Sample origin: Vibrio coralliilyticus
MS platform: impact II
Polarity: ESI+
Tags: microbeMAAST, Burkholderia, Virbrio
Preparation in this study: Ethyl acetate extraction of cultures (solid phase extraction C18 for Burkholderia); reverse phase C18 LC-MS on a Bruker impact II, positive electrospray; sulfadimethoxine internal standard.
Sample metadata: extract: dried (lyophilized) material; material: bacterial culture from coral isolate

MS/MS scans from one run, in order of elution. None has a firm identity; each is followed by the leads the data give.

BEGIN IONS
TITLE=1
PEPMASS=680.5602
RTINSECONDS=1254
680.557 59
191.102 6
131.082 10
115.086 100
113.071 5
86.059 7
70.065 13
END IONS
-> Low-mass fragments fit 115.086 C5H11N2O+, 113.071 C5H9N2O+, 86.059 C4H8NO+, 70.065 C4H8N+. Formula: undetermined. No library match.

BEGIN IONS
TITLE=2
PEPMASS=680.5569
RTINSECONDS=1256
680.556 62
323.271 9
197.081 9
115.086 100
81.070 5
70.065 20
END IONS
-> Low-mass fragments fit 115.086 C5H11N2O+, 81.070 C6H9+, 70.065 C4H8N+. Formula: undetermined. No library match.

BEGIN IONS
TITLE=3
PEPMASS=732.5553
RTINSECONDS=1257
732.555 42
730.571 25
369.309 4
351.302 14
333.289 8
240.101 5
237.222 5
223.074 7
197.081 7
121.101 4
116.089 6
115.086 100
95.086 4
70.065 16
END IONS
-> Low-mass fragments fit 115.086 C5H11N2O+, 70.065 C4H8N+. Formula: undetermined. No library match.

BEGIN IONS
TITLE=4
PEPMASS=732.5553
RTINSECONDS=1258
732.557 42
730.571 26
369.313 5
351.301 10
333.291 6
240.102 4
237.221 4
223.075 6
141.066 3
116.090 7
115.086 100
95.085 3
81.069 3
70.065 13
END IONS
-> Low-mass fragments fit 115.086 C5H11N2O+, 70.065 C4H8N+. Formula: undetermined. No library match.

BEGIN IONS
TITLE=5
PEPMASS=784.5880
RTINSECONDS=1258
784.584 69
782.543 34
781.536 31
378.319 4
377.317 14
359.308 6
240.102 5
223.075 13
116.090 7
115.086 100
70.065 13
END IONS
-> Low-mass fragments fit 115.086 C5H11N2O+, 70.065 C4H8N+. Formula: undetermined. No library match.

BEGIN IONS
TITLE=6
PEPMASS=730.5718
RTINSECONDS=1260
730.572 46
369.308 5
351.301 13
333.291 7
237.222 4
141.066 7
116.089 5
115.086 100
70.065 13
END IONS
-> Low-mass fragments fit 141.066 C6H9N2O2+, 115.086 C5H11N2O+, 70.065 C4H8N+. Formula: undetermined. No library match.

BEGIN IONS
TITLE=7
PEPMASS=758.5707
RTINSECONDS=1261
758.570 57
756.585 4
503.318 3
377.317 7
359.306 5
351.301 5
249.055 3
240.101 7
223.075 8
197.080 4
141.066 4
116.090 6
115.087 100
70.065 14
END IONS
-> Low-mass fragments fit 115.087 C5H11N2O+, 70.065 C4H8N+. Formula: undetermined. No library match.

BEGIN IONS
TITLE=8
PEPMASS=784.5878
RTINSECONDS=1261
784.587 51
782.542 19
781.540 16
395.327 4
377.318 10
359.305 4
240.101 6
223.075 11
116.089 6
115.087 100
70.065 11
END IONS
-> Low-mass fragments fit 115.087 C5H11N2O+, 70.065 C4H8N+. Formula: undetermined. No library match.

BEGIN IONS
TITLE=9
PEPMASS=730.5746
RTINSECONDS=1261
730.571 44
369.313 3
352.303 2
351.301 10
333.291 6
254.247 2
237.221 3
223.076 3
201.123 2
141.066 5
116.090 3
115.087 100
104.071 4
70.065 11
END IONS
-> Low-mass fragments fit 141.066 C6H9N2O2+, 115.087 C5H11N2O+, 70.065 C4H8N+. Tentative formulas, best first: C43H76N3O6+ 0.09. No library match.

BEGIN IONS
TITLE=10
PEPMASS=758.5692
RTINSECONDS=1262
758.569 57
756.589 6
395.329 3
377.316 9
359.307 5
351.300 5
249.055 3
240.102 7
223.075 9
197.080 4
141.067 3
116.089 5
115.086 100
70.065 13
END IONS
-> Low-mass fragments fit 115.086 C5H11N2O+, 70.065 C4H8N+. Formula: undetermined. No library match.

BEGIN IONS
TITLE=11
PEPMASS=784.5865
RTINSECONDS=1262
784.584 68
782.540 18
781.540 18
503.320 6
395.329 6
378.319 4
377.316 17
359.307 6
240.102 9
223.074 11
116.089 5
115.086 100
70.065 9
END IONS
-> Low-mass fragments fit 115.086 C5H11N2O+, 70.065 C4H8N+. Formula: undetermined. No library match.

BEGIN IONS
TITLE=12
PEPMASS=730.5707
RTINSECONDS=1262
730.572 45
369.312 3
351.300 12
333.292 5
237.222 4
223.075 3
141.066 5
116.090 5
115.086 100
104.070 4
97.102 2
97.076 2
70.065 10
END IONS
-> Low-mass fragments fit 115.086 C5H11N2O+, 70.065 C4H8N+. Formula: undetermined. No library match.

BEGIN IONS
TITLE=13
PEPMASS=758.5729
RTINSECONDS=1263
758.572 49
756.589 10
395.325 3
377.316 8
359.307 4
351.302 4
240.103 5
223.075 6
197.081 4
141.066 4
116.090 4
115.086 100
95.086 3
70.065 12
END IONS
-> Low-mass fragments fit 115.086 C5H11N2O+, 70.065 C4H8N+. Formula: undetermined. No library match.

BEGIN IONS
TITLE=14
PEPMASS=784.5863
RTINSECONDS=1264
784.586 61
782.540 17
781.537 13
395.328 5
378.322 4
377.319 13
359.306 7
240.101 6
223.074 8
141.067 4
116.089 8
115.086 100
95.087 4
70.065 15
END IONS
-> Low-mass fragments fit 115.086 C5H11N2O+, 70.065 C4H8N+. Formula: undetermined. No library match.

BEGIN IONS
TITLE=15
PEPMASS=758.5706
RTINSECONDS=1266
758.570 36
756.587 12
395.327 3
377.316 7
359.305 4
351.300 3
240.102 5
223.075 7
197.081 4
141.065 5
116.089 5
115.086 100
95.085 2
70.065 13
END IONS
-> Low-mass fragments fit 115.086 C5H11N2O+, 70.065 C4H8N+. Formula: undetermined. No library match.

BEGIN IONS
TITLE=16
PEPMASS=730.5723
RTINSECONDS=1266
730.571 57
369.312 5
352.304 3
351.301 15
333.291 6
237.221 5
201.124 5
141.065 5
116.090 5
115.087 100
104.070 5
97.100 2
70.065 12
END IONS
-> Low-mass fragments fit 141.065 C6H9N2O2+, 115.087 C5H11N2O+, 104.070 C4H10NO2+, 70.065 C4H8N+. Formula: undetermined. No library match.

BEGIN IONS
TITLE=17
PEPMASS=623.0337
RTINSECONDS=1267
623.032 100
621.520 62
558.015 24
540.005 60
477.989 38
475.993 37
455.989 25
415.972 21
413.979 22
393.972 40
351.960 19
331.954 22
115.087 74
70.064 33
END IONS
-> Low-mass fragments fit 115.087 C5H11N2O+, 70.064 C4H8N+. Formula: undetermined. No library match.

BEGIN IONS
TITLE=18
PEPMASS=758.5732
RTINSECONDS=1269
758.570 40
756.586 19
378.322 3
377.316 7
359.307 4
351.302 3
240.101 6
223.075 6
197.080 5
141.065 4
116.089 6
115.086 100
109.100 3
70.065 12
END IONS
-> Low-mass fragments fit 115.086 C5H11N2O+, 70.065 C4H8N+. Formula: undetermined. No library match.

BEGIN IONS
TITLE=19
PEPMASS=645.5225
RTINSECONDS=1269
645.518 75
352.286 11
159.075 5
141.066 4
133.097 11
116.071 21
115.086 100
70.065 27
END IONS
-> [M+H]+ of C39H68N2O5; a weak lead is CCC=CCC=CCC=CCC=CCCCCC(=O)OC(CCCCCCCC)CCCCCCC(=O)NC(CCCN)C(=O)O or something close to it. Estimated probability 0.57.
Peak assignments: 70.065 C4H8N+ | 115.086 C5H11N2O+ | 116.071 C5H10NO2+ | 133.097 C5H13N2O2+ | 141.066 C6H9N2O2+ | 352.286 C21H38NO3+ | 645.518 C39H69N2O5+ (precursor)
Structure candidates for C39H68N2O5 [M+H]+, most likely first: CCC=CCC=CCC=CCC=CCCCCC(=O)OC(CCCCCCCC)CCCCCCC(=O)NC(CCCN)C(=O)O 0.57 | CCC=CCC=CCC=CCC=CCCCCCCC(=O)OC(CCCCCC)CCCCCCC(=O)NC(CCCN)C(=O)O 0.04 | CCC=CCC=CCC=CCC=CCCC(=O)OC(CCCCCCCCC)CCCCCCCC(=O)NC(CCCN)C(=O)O 0.04 | other 0.35

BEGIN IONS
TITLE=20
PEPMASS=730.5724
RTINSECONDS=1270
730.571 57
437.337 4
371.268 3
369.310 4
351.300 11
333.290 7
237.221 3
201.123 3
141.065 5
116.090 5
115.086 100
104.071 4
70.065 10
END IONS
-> Low-mass fragments fit 115.086 C5H11N2O+, 70.065 C4H8N+. Formula: undetermined. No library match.

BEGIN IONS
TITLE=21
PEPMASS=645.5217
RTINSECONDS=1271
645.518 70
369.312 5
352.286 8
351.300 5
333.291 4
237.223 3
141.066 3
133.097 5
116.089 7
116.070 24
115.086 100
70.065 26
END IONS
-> [M+H]+ of C39H68N2O5; a weak lead is CCC=CCC=CCC=CCC=CCCCCC(=O)OC(CCCCCCCC)CCCCCCC(=O)NC(CCCN)C(=O)O or something close to it. Estimated probability 0.56.
Peak assignments: 70.065 C4H8N+ | 115.086 C5H11N2O+ | 116.070 C5H10NO2+ | 133.097 C5H13N2O2+ | 333.291 C21H37N2O+ | 351.300 C21H39N2O2+ | 352.286 C21H38NO3+ | 369.312 C21H41N2O3+ | 645.518 C39H69N2O5+ (precursor)
Structure candidates for C39H68N2O5 [M+H]+, most likely first: CCC=CCC=CCC=CCC=CCCCCC(=O)OC(CCCCCCCC)CCCCCCC(=O)NC(CCCN)C(=O)O 0.56 | CCC=CCC=CCC=CCC=CCCCCCCC(=O)OC(CCCCCC)CCCCCCC(=O)NC(CCCN)C(=O)O 0.04 | CCC=CCC=CCC=CCC=CCCC(=O)OC(CCCCCCCCC)CCCCCCCC(=O)NC(CCCN)C(=O)O 0.04 | other 0.36

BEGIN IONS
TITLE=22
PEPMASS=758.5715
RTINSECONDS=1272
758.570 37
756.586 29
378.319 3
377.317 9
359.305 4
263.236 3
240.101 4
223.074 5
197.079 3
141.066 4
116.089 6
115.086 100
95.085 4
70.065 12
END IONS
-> Low-mass fragments fit 115.086 C5H11N2O+, 70.065 C4H8N+. Formula: undetermined. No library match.

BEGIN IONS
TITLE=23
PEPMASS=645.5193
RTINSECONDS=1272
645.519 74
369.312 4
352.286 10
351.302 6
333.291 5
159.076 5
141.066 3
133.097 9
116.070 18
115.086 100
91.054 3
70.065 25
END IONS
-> [M+H]+ of C39H68N2O5; a weak lead is CCC=CCC=CCC=CCC=CCCCCC(=O)OC(CCCCCCCC)CCCCCCC(=O)NC(CCCN)C(=O)O or something close to it. Estimated probability 0.57.
Peak assignments: 70.065 C4H8N+ | 115.086 C5H11N2O+ | 116.070 C5H10NO2+ | 133.097 C5H13N2O2+ | 159.076 C6H11N2O3+ | 333.291 C21H37N2O+ | 352.286 C21H38NO3+ | 369.312 C21H41N2O3+ | 645.519 C39H69N2O5+ (precursor)
Structure candidates for C39H68N2O5 [M+H]+, most likely first: CCC=CCC=CCC=CCC=CCCCCC(=O)OC(CCCCCCCC)CCCCCCC(=O)NC(CCCN)C(=O)O 0.57 | CCC=CCC=CCC=CCC=CCCCCCCC(=O)OC(CCCCCC)CCCCCCC(=O)NC(CCCN)C(=O)O 0.04 | CCC=CCC=CCC=CCC=CCCC(=O)OC(CCCCCCCCC)CCCCCCCC(=O)NC(CCCN)C(=O)O 0.04 | other 0.35

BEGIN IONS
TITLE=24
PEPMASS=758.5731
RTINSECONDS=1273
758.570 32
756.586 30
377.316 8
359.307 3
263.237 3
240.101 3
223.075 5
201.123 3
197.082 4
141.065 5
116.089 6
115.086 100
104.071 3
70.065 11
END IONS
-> Low-mass fragments fit 141.065 C6H9N2O2+, 115.086 C5H11N2O+, 70.065 C4H8N+. Formula: undetermined. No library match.

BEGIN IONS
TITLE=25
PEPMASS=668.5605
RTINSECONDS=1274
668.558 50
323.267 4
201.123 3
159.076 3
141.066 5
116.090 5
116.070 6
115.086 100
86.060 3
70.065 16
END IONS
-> Low-mass fragments fit 116.070 C5H10NO2+, 115.086 C5H11N2O+, 70.065 C4H8N+. Formula: undetermined. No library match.

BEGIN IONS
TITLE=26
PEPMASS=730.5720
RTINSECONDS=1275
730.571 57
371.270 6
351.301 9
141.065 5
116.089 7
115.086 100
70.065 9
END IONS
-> Low-mass fragments fit 115.086 C5H11N2O+, 70.065 C4H8N+. Formula: undetermined. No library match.

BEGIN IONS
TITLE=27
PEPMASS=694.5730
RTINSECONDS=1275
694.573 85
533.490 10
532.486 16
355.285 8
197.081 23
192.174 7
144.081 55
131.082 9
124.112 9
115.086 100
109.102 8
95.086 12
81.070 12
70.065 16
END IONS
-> Low-mass fragments fit 144.081 C10H10N+, 131.082 C5H11N2O2+, 124.112 C8H14N+, 115.086 C5H11N2O+, 109.102 C8H13+, 95.086 C7H11+, 81.070 C6H9+, 70.065 C4H8N+. Formula: undetermined. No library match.

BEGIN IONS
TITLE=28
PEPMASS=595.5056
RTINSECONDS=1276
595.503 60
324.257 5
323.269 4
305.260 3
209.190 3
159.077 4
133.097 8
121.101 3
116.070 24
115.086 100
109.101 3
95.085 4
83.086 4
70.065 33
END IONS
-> C35H67N2O5+; most likely C35H66N2O5 as [M+H]+. No structure assigned. Class: Carboxylic acids and derivatives. Estimated probability 0.98.
Peak assignments: 70.065 C4H8N+ | 115.086 C5H11N2O+ | 116.070 C5H10NO2+ | 133.097 C5H13N2O2+ | 595.503 C35H67N2O5+ (precursor)
Structure candidates for C35H66N2O5 [M+H]+, most likely first: CCCCCCC=CCCCCCCCC(=O)OC(CCCCCC)CCCCCCC(=O)NC(CCCN)C(=O)O 0.30 | CCCCC=CCCCCCCCC(=O)OC(CCCCCCCC)CCCCCCC(=O)NC(CCCN)C(=O)O 0.07 | other 0.63

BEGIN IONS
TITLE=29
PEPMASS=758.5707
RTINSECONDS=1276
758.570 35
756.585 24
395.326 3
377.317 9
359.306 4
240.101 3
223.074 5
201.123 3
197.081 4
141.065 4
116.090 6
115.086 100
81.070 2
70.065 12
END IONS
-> Low-mass fragments fit 115.086 C5H11N2O+, 70.065 C4H8N+. Formula: undetermined. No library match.
